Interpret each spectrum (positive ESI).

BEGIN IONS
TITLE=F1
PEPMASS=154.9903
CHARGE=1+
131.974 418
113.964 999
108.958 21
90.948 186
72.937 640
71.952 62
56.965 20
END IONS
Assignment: Likely inorganic or metal-containing ion. Estimated probability 0.80. It comes off at 3.6 min.

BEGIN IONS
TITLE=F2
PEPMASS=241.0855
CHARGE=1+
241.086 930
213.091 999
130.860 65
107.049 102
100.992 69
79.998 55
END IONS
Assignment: C15H13O3+; most likely C15H12O3 as [M+H]+. No structure assigned. Estimated probability 0.76. It comes off at 3.6 min.
Peaks:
241.086 = precursor
213.091 = C14H13O2+
107.049 = C7H7O+

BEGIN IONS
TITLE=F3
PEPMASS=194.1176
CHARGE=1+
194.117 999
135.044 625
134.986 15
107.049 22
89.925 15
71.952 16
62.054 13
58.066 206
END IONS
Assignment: [M]+ of C11H16NO2; best candidate, uncertain: (4-carboxyphenyl)methyl-trimethylazanium, C[N+](C)(C)Cc1ccc(C(=O)O)cc1. Estimated probability 0.58. It comes off at 3.7 min.
Chance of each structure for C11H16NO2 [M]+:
(4-carboxyphenyl)methyl-trimethylazanium, C[N+](C)(C)Cc1ccc(C(=O)O)cc1 58%
(3-carboxyphenyl)methyl-trimethylazanium, C[N+](C)(C)Cc1cccc(C(=O)O)c1 6%
not listed 36%
Peaks:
194.117 = precursor
135.044 = C8H7O2+
58.066 = C3H8N+

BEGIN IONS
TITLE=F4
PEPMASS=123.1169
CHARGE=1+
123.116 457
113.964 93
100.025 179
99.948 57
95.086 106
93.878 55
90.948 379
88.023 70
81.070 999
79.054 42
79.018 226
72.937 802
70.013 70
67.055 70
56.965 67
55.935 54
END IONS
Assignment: The ion is C9H15+. A better scan would help confirm this. It comes off at 3.8 min.

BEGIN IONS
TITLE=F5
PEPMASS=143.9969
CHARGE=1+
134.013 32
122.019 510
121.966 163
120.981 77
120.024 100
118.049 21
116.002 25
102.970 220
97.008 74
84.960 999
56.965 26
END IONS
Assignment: Likely inorganic or metal-containing ion. A better scan would help confirm this. Estimated probability 0.78. It comes off at 3.8 min.

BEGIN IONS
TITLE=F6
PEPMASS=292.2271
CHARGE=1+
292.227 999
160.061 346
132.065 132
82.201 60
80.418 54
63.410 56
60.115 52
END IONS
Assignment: The ion is C18H30NO2+. A better scan would help confirm this. It comes off at 3.9 min.

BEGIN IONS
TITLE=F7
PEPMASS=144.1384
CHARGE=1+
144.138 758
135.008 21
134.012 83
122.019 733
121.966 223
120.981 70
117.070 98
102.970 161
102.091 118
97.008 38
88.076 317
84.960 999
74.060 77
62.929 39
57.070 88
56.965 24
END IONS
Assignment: C8H18NO+; most likely C8H17NO as [M+H]+. No structure assigned. Some main peaks are unassigned, so the spectrum may be mixed. It comes off at 4.0 min.

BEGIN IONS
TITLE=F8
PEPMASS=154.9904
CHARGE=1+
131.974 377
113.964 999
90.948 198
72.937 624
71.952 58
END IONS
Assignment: Likely inorganic or metal-containing ion. Estimated probability 0.80. It comes off at 4.1 min.

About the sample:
Organism or sample type: Mus musculus
Acquired on: Q Exactive
Strain: C57BL/6N
Time: day 64
Method: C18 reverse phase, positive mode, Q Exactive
Social defeat: no (home cage control)
Treatment: vehicle (borate-buffered saline)
Latitude and longitude as deposited: 40.10 N, 107.25 W
Material: blood plasma
Setting: normal light:dark cycle
Study: ONR Primary - plasma
